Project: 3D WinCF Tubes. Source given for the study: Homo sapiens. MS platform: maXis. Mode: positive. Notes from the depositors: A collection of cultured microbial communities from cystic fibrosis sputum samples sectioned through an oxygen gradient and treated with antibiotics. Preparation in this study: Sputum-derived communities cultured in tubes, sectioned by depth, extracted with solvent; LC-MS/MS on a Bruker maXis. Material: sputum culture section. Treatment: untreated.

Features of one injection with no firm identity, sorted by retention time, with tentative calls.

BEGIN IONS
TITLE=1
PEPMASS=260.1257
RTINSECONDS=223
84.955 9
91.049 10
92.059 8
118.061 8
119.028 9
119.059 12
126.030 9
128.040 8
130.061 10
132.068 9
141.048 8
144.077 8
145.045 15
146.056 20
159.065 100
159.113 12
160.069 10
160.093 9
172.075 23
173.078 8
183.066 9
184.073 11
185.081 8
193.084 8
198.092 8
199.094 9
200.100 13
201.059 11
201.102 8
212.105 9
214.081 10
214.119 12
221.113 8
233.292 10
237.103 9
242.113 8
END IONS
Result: Ranked ion formulas (unconfirmed): C10H18N3O5+ 0.16. Precursor loses CH2O2 to 214.119.

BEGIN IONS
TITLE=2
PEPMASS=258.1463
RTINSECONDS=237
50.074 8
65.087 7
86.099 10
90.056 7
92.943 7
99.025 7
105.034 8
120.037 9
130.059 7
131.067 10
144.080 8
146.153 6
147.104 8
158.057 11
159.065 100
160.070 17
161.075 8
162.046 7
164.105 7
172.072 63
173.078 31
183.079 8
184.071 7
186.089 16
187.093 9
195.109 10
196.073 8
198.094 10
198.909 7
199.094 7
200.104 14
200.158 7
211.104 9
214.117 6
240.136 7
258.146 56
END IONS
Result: Ion formula C16H20NO2+; adduct and structure open. This scan alone may not settle the call. Much of the strong signal is not assigned to this ion.

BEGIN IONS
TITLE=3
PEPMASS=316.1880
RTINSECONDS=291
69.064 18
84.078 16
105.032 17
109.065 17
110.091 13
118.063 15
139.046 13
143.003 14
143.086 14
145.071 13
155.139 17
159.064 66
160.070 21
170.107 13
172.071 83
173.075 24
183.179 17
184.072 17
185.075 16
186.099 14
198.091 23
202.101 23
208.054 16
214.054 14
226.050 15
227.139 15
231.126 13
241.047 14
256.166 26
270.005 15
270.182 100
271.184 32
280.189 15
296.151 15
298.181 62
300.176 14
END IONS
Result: Ranked ion formulas (unconfirmed): C14H26N3O5+ 0.12. Precursor loses CH2O2 to 270.182, C2H4O2 to 256.166. Small ions: 109.065 C7H9O+.
